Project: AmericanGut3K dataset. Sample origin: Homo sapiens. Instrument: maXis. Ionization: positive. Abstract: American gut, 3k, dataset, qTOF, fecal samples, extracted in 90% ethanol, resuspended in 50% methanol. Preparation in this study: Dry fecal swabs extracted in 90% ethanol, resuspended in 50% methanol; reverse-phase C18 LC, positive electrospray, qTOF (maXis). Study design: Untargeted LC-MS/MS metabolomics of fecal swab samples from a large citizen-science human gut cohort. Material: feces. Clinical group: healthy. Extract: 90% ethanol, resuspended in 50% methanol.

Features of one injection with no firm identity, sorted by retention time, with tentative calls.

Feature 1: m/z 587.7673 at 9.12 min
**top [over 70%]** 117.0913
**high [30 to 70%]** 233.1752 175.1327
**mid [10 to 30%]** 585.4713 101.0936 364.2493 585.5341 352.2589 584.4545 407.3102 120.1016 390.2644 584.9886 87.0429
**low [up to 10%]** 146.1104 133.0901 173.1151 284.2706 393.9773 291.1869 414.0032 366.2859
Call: Fragments with one fitting formula: 120.1016 C5H14NO2+, 117.0913 C6H13O2+. No formula scored well. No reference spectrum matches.

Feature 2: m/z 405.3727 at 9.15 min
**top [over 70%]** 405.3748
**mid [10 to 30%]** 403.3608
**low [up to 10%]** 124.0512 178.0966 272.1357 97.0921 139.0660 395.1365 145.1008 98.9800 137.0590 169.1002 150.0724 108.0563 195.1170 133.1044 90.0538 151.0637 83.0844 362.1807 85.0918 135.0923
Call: Best ion formula, uncertain: C27H49O2+. A better scan would help confirm this.

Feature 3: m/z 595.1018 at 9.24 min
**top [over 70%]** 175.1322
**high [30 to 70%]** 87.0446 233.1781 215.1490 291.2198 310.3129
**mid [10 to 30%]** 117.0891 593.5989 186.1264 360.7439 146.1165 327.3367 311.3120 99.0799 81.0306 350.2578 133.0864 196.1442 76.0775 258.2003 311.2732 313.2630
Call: Fragments with one fitting formula: 133.0864 C6H13O3+, 87.0446 C4H7O2+. No formula scored well. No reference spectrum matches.

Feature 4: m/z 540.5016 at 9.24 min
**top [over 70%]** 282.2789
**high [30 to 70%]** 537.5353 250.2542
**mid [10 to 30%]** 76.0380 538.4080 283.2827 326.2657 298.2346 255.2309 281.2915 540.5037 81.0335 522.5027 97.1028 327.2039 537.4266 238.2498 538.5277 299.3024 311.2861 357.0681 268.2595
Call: Fragments with one fitting formula: 81.0335 C5H5O+. No formula scored well. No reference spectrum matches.

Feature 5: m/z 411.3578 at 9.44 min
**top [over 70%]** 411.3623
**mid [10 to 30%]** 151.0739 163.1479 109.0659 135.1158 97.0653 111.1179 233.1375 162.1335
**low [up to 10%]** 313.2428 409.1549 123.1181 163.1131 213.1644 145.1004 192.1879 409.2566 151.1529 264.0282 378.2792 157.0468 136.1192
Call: Fragments with one fitting formula: 163.1479 C12H19+, 97.0653 C6H9O+. No formula scored well. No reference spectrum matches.

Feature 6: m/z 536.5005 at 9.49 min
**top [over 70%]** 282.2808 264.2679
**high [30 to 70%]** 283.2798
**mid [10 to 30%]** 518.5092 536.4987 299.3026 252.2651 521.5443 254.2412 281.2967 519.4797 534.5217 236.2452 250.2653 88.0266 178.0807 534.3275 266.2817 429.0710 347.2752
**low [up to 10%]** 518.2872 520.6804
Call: No formula scored well. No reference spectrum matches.

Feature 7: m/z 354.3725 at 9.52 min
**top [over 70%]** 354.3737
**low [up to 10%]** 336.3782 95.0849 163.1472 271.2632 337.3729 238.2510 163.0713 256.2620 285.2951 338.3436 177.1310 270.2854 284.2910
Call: Best ion formula, uncertain: C23H48NO+. A better scan would help confirm this.

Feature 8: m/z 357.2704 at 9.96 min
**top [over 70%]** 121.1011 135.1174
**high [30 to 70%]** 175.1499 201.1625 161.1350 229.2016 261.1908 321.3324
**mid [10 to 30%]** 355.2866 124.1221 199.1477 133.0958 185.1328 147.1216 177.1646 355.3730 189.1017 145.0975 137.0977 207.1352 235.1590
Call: Fragments with one fitting formula: 145.0975 C6H13N2O2+, 135.1174 C10H15+, 121.1011 C9H13+. No formula scored well. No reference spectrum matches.
